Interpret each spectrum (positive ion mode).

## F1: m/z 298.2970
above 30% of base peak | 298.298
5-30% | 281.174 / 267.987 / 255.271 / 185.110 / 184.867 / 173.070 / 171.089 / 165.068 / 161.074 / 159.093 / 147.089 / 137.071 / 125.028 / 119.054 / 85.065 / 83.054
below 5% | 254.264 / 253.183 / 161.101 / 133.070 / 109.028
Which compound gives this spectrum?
Fragments with one fitting formula: 85.065 C5H9O+. Observed at 8.6 min.

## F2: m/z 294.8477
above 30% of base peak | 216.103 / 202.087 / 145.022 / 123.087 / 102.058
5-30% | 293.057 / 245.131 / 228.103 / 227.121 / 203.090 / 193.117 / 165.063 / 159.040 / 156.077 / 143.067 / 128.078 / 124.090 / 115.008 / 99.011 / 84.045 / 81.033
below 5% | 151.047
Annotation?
Fragments with one fitting formula: 84.045 C4H6NO+, 81.033 C5H5O+. Observed at 0.3 min.

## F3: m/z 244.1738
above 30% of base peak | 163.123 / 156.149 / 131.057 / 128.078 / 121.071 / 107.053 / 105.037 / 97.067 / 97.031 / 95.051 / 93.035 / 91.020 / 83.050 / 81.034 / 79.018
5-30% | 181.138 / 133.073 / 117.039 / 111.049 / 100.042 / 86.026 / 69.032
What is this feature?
No annotation. Observed at 7.8 min.

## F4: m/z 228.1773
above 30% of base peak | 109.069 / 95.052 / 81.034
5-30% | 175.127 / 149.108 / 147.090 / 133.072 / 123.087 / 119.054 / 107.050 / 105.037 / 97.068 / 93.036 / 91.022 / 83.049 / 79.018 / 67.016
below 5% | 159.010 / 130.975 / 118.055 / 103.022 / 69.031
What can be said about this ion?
Unknown. Observed at 3.2 min.

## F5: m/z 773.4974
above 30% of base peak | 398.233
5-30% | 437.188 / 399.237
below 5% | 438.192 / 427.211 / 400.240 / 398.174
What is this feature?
Best ion formula, uncertain: C42H66N6NaO6+. Observed at 4.1 min.

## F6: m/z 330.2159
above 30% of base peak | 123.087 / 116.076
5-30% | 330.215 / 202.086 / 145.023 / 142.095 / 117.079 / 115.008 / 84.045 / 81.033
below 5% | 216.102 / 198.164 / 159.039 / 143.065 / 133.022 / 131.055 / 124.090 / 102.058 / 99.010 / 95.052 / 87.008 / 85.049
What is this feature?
Fragments with one fitting formula: 84.045 C4H6NO+, 81.033 C5H5O+. Observed at 0.4 min.

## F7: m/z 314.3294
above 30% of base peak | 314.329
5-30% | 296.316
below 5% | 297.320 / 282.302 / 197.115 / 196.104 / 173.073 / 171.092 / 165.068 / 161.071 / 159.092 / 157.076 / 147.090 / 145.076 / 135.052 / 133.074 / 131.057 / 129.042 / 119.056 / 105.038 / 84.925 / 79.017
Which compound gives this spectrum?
Unassigned. Observed at 6.8 min.

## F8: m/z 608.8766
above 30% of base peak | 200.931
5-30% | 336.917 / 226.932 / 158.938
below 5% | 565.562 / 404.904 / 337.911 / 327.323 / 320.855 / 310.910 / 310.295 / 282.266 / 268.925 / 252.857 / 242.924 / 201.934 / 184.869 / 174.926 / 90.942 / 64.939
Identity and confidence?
Likely inorganic or metal-containing ion. Observed at 12.2 min.

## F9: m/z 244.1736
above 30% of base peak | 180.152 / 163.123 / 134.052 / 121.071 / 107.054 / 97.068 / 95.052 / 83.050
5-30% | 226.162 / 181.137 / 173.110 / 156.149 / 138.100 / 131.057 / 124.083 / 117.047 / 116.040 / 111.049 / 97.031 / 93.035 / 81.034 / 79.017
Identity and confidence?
Mass differences fit H2O to 226.162. Fragments with one fitting formula: 83.050 C5H7O+. Observed at 2.6 min.

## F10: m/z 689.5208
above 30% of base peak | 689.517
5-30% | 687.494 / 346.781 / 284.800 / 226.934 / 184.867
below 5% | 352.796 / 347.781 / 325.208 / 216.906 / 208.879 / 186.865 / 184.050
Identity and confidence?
Likely inorganic or metal-containing ion. Observed at 8.8 min.

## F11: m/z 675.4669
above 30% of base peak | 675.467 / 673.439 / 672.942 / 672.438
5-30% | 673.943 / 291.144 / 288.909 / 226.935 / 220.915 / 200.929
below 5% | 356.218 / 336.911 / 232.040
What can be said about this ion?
Best ion formula, uncertain: C34H68NaO11+. Observed at 7.6 min.

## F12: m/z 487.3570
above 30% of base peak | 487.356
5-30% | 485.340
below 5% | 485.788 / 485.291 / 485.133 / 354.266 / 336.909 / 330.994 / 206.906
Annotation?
Tentative formulas, best first: C34H47O2+ 0.18. Observed at 6.0 min.

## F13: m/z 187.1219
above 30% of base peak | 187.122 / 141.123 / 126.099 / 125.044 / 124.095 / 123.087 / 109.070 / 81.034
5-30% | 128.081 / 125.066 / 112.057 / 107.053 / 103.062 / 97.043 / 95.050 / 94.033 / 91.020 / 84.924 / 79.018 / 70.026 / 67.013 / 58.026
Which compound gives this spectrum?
No confident match or formula. Observed at 0.3 min.

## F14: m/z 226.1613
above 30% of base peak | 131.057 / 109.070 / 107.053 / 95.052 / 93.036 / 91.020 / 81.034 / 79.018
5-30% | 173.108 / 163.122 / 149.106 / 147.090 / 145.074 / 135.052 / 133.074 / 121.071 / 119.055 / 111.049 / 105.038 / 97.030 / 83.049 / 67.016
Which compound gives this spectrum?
Unknown. Observed at 7.8 min.

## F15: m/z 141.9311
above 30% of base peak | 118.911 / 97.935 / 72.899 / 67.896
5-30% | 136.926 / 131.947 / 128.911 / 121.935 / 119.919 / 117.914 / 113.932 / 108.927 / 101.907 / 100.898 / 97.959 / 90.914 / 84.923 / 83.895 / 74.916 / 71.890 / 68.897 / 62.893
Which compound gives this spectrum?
Likely inorganic or metal-containing ion. Observed at 12.5 min.

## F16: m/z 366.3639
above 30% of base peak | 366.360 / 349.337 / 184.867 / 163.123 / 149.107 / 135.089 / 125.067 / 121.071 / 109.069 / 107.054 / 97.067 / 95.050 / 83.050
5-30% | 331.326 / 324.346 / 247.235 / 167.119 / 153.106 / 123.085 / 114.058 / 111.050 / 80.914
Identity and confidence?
Mass differences fit NH3 to 349.337, H2O + NH3 to 331.326. Fragments with one fitting formula: 163.123 C10H15N2+, 149.107 C9H13N2+. Observed at 9.4 min.

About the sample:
MS platform: maXis
Run details: method: C18 reverse phase, ESI positive, maXis; run type: blank
Project: Sarcophyton coral samples from Palau
